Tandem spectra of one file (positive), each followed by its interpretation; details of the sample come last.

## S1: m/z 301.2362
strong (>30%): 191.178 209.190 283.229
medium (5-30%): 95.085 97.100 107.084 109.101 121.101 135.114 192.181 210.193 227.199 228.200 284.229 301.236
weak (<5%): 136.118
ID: Tentatively the lipid MG 14:1 (C17H32O4, [M+H]+). RT = 6.1 min.
Fragment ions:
m/z 95.085 C7H11+
m/z 97.100 C7H13+
m/z 107.084 C8H11+
m/z 109.101 C8H13+
m/z 121.101 C9H13+
m/z 191.178 C14H23+
m/z 209.190 C14H25O+ loss of C3H8O3
m/z 227.199 C14H27O2+ loss of C3H6O2
m/z 301.236 C17H33O4+ precursor

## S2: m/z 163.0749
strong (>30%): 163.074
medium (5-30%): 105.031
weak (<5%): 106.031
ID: Tentative composition C10H11O2+. A better scan would help confirm this. RT = 6.1 min

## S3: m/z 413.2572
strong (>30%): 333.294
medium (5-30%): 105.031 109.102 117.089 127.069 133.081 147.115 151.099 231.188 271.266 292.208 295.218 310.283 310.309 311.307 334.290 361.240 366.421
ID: The ion is C19H41O7S+. A better scan would help confirm this. Much of the strong signal is not assigned to this ion. RT = 6.1 min

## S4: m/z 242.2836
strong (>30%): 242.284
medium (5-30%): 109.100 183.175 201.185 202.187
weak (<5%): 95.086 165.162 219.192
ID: Tentative composition C16H36N+. A better scan would help confirm this. RT = 6.2 min

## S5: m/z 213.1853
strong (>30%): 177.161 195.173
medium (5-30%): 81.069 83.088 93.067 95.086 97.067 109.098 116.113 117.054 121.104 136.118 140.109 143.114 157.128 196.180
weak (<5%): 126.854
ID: Small ions: 95.086 C7H11+. RT = 6.2 min

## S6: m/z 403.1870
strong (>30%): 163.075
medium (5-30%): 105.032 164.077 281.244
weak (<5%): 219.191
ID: Tentative composition C21H27N2O6+. RT = 6.2 min.
Fragment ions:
m/z 105.032 C7H5O+
m/z 163.075 C10H11O2+

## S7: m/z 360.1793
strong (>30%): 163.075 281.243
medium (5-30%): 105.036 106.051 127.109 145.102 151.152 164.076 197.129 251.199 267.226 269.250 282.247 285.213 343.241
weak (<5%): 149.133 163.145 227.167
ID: Tentative composition C20H26NO5+. Much of the strong signal is not assigned to this ion. RT = 6.2 min

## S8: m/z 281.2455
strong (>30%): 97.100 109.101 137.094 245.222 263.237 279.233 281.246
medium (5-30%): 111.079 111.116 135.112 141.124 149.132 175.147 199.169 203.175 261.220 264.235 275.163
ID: Tentative composition C18H33O2+. Much of the strong signal is not assigned to this ion. RT = 6.2 min

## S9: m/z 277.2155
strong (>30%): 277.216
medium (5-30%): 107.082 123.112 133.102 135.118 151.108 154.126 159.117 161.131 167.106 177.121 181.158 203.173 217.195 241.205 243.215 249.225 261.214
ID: The ion is C18H29O2+. RT = 6.2 min

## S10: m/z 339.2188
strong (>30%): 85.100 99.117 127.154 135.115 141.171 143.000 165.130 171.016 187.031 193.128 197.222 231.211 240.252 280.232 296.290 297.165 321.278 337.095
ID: Tentative composition C16H35O5S+. A better scan would help confirm this. Much of the strong signal is not assigned to this ion. RT = 6.2 min

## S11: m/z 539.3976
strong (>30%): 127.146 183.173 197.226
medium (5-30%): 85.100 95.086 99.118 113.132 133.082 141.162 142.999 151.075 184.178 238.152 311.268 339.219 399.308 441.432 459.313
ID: Small ions: 141.162 C10H21+, 113.132 C8H17+, 99.118 C7H15+, 95.086 C7H11+, 85.100 C6H13+. RT = 6.3 min

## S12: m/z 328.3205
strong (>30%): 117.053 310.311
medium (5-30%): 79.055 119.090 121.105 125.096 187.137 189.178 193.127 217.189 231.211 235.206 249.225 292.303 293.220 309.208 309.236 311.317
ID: Likely formula C20H41NO2 ([M+H]+, ion C20H42NO2+). RT = 6.3 min

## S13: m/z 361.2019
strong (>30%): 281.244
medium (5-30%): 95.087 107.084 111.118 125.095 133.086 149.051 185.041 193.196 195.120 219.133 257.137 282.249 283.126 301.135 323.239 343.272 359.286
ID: Tentative composition C21H29O5+. This ion alone may not settle the call. Much of the strong signal is not assigned to this ion. RT = 6.3 min

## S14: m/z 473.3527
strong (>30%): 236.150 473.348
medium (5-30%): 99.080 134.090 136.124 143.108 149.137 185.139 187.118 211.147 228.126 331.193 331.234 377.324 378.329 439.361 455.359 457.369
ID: Small ions: 143.108 C8H15O2+. RT = 6.3 min

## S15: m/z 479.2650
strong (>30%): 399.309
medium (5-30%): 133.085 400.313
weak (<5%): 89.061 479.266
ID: Likely formula C21H44O8S ([M+Na]+, ion C21H44NaO8S+). RT = 6.3 min.
Fragment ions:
m/z 133.085 C6H13O3+
m/z 399.309 C21H44NaO5+ loss of SO3
m/z 479.266 C21H44NaO8S+ precursor
Structure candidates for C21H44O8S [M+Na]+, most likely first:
41% CCCCCCCCCCCCCOCCOCCOCCOCCOS(=O)(=O)O
59% not listed

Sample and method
Species: Homo sapiens
Acquired on: maXis
Preparation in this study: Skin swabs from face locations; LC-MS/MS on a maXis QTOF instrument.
Material: facial skin swab
Treatment: Colgate facial cleanser
Time: day 1, 24 hours after first use
Title: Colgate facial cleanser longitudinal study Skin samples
Tags: Facial cleanser, skin, temporal
